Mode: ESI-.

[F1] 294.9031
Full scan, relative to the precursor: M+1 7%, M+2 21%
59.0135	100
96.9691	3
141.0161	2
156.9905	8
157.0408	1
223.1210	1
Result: Probably not a sample metabolite as such: salt cluster ion, C4H6O8ClK2-. Eluted at 426 s. CE 35.

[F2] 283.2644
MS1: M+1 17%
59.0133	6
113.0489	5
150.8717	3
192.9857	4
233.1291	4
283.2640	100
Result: The ion is C18H35O2-. Eluted at 428 s. CE 35.

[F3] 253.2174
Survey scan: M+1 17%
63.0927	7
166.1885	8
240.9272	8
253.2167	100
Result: Ion formula probably C16H29O2-. Eluted at 434 s. CE 35.

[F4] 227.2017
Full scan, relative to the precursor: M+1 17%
59.0135	100	C2H3O2-
73.8851	6
127.0007	10
148.0257	10
148.9721	10
161.0411	6
164.8912	5
166.9829	14
169.9191	6
227.2011	73	C14H27O2- precursor
Result: The ion is C14H27O2-. A better scan would help confirm this. Eluted at 434 s. CE 35.
Chance of each structure for C14H28O2 [M-H]-: 22% Dodecyl acetate, CCCCCCCCCCCCOC(C)=O; 4% dodecan-6-yl acetate, CCCCCCC(CCCCC)OC(C)=O; 74% not listed

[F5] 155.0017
59.0135	100	C2H3O2- (loss of CH4O3S)
76.9696	2
78.9586	1
94.9802	1
Result: Ion formula probably C3H7O5S-. This spectrum alone may not be enough to confirm it. Eluted at 426 s. CE 35.
Chance of each structure for C3H8O5S [M-H]-: 45% LLQ, O=S(=O)(O)CC(O)CO; 3% 2,2-dihydroxypropane-1-sulfonic acid, CC(O)(O)CS(=O)(=O)O; 52% not listed

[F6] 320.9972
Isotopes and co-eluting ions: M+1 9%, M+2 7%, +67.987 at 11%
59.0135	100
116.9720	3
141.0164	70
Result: Probably not a sample metabolite as such: salt cluster ion, C8H12O8Na2K-. Eluted at 435 s. CE 35.

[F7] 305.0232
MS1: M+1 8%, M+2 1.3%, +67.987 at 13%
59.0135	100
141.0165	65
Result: Probably not a sample metabolite as such: salt cluster ion, C8H12O8Na3-. Eluted at 436 s. CE 35.

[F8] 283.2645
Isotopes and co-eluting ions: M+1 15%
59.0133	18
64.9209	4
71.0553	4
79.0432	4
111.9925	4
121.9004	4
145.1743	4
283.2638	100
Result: The ion is C18H35O2-. Eluted at 433 s. CE 35.

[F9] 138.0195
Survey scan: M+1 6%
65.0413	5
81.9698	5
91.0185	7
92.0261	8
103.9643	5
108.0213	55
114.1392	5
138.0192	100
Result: C6H4NO3-; most likely C6H5NO3 as [M-H]-. No structure assigned. Eluted at 429 s. CE 35.

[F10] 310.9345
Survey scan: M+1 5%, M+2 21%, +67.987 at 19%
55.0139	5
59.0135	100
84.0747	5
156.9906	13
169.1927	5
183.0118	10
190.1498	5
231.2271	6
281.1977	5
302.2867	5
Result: Probably not a sample metabolite as such: salt cluster ion, C4H10O9PK2-. Eluted at 433 s. CE 35.

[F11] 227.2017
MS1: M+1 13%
59.0135	100	C2H3O2-
77.9862	7
81.9323	7
111.9587	6
128.9591	7
166.9832	11
197.0787	7
216.2058	7
227.2011	81	C14H27O2- precursor
Result: C14H27O2-; most likely C14H28O2 as [M-H]-. No structure assigned. A better scan would help confirm this. Eluted at 428 s. CE 35.
Chance of each structure for C14H28O2 [M-H]-: 22% Dodecyl acetate, CCCCCCCCCCCCOC(C)=O; 5% dodecan-6-yl acetate, CCCCCCC(CCCCC)OC(C)=O; 3% 10-methylundecyl acetate, CC(=O)OCCCCCCCCCC(C)C; 70% not listed

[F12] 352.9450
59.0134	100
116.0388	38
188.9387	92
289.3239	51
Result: Probably not a sample metabolite as such: salt cluster ion, C6H12O10PK2-. A better scan would help confirm this. Eluted at 435 s. CE 35.

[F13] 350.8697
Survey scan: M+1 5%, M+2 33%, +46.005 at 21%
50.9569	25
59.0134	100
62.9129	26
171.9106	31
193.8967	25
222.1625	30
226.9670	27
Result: Likely inorganic or metal-containing ion. Eluted at 432 s. CE 35.

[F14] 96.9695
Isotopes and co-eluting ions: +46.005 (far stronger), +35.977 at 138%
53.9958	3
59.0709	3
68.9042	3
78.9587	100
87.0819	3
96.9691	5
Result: Likely inorganic or metal-containing ion. Eluted at 434 s. CE 35.

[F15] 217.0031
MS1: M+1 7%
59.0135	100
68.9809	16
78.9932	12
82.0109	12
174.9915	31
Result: Losses from the precursor: C2H2O to 174.9915. No confident formula. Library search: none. Eluted at 426 s. CE 35.

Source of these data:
Organism or sample type: Vibrio cholerae
Acquired on: Thermo Fusion Orbitrap
Method: hilic neg
Material: bacterial cells
Strain: N16961 background
Sample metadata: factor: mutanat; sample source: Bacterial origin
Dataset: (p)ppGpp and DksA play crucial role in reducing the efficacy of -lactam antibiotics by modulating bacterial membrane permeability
